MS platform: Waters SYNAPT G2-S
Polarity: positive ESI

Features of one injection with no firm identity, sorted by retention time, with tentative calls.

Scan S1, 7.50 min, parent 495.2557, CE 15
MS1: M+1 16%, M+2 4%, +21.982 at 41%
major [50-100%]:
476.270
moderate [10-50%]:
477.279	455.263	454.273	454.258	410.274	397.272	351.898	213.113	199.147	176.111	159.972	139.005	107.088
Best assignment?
Ion formula probably C24H40NaO9+. Another ion of the same compound would help confirm this. Much of the strong signal is not assigned to this ion.

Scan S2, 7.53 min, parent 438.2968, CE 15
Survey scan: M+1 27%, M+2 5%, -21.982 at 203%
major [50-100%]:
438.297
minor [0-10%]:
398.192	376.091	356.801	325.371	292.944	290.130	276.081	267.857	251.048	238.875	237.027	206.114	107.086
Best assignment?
Ion formula probably C26H41NNaO3+. Another ion of the same compound would help confirm this.

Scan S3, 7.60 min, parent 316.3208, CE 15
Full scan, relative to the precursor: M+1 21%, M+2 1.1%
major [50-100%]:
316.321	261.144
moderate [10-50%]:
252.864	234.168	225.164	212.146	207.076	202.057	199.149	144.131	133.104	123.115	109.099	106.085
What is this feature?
Ion formula probably C19H42NO2+. A better scan would help confirm this. Much of the strong signal is not assigned to this ion.

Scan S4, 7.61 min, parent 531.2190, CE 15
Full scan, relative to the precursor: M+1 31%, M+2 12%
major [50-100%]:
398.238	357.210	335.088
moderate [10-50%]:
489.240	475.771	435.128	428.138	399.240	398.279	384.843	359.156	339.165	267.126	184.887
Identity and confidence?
Ion formula probably C26H36NaO10+. A better scan would help confirm this. Much of the strong signal is not assigned to this ion.

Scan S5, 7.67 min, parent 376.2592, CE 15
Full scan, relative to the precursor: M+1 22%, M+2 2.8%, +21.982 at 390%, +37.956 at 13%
major [50-100%]:
376.258 [C21H34N3O3+ (precursor)]
moderate [10-50%]:
302.187 [C17H24N3O2+]	292.206	275.175 [C16H23N2O2+]	209.127 [C11H17N2O2+]
minor [0-10%]:
317.136	313.951	303.191	294.179 [C15H24N3O3+]	293.201 [C20H25N2+]	293.189	250.145 [C14H20NO3+]	208.145 [C11H18N3O+]	125.072 [C6H9N2O+]
Identity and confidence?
[M+H]+ of C21H33N3O3; best candidate, uncertain: CC(C)(C)C(=O)Nc1cc(NC(=O)C(C)(C)C)cc(NC(=O)C(C)(C)C)c1. Likely class: Benzene and substituted derivatives. A better scan would help confirm this.
Candidates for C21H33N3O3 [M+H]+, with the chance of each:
CC(C)(C)C(=O)Nc1cc(NC(=O)C(C)(C)C)cc(NC(=O)C(C)(C)C)c1 (0.65)
other (0.35)

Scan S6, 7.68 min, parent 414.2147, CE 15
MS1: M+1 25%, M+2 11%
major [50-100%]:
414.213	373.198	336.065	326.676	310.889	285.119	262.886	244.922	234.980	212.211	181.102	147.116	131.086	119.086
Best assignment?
Ion formula C21H33KN3O3+; adduct and structure open. Another ion of the same compound would help confirm this.

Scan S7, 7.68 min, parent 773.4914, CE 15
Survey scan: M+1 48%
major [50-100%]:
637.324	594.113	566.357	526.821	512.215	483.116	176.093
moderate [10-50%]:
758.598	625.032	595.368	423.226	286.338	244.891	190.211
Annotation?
Ion formula probably C42H66N6NaO6+. Another ion of the same compound would help confirm this. Much of the strong signal is not assigned to this ion.

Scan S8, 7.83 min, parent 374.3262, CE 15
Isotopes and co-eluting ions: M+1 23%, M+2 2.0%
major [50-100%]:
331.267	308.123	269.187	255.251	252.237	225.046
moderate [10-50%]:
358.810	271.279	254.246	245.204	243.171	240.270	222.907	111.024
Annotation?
Ion formula probably C21H44NO4+. A better scan would help confirm this. Much of the strong signal is not assigned to this ion.

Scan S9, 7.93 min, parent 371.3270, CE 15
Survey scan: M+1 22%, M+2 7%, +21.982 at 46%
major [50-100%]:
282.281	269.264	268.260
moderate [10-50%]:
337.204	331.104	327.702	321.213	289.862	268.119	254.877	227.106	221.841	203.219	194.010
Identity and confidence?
Ion formula probably C21H43N2O3+. A better scan would help confirm this. Much of the strong signal is not assigned to this ion.

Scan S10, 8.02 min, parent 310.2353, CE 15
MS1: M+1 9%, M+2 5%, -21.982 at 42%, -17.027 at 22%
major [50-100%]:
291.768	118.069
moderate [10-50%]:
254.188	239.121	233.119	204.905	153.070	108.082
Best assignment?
Ion formula probably C16H33NNaO3+. Another ion of the same compound would help confirm this. Much of the strong signal is not assigned to this ion.

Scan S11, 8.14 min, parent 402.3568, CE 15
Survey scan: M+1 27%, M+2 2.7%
major [50-100%]:
283.263 [C18H35O2+]
moderate [10-50%]:
284.267	283.273
minor [0-10%]:
402.359 [C23H48NO4+ (precursor)]	381.200	285.847	284.304	283.329	278.906	276.822	253.085	222.063	209.097	203.178
What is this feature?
Ion formula probably C23H48NO4+.

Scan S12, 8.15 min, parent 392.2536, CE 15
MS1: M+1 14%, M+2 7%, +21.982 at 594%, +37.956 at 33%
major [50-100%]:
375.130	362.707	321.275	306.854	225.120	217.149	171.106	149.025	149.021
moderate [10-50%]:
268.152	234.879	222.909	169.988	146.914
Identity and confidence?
Ion formula probably C21H39KNO3+. Another ion of the same compound would help confirm this. Much of the strong signal is not assigned to this ion.

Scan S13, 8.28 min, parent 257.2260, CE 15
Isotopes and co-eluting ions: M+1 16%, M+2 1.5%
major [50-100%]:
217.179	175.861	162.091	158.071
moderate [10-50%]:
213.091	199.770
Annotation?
Ion formula probably C19H29+. A better scan would help confirm this. Much of the strong signal is not assigned to this ion.

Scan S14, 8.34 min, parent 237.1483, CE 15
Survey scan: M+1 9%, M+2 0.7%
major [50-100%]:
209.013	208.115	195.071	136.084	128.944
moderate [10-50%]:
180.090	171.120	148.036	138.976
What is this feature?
Ion formula C14H21O3+; adduct and structure open. A better scan would help confirm this. Much of the strong signal is not assigned to this ion.

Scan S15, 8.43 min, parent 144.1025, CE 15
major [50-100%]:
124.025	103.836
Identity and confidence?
Ion formula probably C7H14NO2+. A better scan would help confirm this. The spectrum may be mixed.

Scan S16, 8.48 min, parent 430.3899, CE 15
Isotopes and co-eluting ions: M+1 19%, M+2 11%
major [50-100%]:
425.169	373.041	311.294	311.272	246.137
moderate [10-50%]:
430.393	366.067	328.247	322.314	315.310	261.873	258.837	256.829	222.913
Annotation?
Ion formula probably C25H52NO4+. A better scan would help confirm this. Much of the strong signal is not assigned to this ion.

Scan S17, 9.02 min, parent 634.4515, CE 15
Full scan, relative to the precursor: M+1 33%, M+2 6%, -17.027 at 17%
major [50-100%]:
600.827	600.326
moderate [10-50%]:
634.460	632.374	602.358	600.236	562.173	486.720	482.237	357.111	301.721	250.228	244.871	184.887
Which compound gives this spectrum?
Ion formula probably C33H64NO10+. A better scan would help confirm this. Much of the strong signal is not assigned to this ion.

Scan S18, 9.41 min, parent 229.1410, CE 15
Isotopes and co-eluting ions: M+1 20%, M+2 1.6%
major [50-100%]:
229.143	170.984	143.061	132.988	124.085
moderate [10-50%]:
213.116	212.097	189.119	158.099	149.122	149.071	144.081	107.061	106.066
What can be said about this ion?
No confident formula. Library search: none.

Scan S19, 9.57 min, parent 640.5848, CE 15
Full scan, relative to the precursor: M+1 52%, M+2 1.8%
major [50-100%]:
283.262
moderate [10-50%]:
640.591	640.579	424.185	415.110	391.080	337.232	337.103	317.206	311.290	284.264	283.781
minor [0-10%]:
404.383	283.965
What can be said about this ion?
Ion formula probably C39H78NO5+. A better scan would help confirm this.

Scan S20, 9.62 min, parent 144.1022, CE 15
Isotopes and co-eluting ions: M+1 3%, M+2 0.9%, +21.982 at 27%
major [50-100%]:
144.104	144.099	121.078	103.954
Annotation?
Ion formula C7H14NO2+; adduct and structure open. A better scan would help confirm this.

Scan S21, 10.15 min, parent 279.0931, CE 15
major [50-100%]:
201.047 [C12H10OP+]
moderate [10-50%]:
279.095 [C18H16OP+ (precursor)]	242.157	211.028	202.186	173.053	171.077	171.035	134.099
minor [0-10%]:
227.137	196.980	155.057
What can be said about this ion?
[M+H]+ of C18H15OP; best candidate, uncertain: Triphenylphosphine oxide, O=P(c1ccccc1)(c1ccccc1)c1ccccc1. Likely class: Benzene and substituted derivatives. The spectrum may be mixed.
Candidates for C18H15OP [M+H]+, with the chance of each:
Triphenylphosphine oxide, O=P(c1ccccc1)(c1ccccc1)c1ccccc1 (0.64)
2-diphenylphosphanylphenol, Oc1ccccc1P(c1ccccc1)c1ccccc1 (0.04)
other (0.32)

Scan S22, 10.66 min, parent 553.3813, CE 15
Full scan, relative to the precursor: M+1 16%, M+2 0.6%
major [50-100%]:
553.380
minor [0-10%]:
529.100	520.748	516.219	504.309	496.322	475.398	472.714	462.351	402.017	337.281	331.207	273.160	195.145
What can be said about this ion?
Likely multiply charged ion. Another ion of the same compound would help confirm this.

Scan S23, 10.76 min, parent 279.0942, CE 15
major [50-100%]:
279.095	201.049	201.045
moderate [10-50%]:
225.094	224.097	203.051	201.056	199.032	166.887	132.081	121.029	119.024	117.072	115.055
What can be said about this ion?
[M+H]+ of C18H15OP; best candidate, uncertain: Triphenylphosphine oxide, O=P(c1ccccc1)(c1ccccc1)c1ccccc1. Much of the strong signal is not assigned to this ion. The spectrum may be mixed.

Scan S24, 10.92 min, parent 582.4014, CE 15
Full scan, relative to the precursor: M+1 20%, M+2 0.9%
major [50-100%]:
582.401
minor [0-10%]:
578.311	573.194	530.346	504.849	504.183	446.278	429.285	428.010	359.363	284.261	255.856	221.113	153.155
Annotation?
Likely multiply charged ion. Another ion of the same compound would help confirm this.

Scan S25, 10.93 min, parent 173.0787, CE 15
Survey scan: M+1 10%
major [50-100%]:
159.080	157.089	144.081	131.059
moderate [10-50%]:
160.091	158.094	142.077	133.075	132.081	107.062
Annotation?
No confident formula. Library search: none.

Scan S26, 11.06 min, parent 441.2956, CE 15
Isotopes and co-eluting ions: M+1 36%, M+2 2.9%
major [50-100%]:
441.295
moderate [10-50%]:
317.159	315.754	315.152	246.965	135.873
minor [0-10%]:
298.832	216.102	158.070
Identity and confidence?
Ion formula probably C26H42NaO4+. Another ion of the same compound would help confirm this.

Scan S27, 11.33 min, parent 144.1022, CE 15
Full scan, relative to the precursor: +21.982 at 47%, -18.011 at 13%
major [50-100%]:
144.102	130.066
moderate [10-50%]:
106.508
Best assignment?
Ion formula probably C7H14NO2+. A better scan would help confirm this.

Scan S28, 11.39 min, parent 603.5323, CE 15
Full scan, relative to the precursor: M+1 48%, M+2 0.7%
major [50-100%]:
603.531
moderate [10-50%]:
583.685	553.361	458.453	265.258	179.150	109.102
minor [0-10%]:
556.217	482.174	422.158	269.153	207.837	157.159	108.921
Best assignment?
Ion formula probably C39H71O4+. A better scan would help confirm this.

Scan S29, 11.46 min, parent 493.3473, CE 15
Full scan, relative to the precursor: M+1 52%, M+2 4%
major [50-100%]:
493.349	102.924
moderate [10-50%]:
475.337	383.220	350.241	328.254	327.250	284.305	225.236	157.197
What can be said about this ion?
Ion formula probably C27H50NaO6+. A better scan would help confirm this.
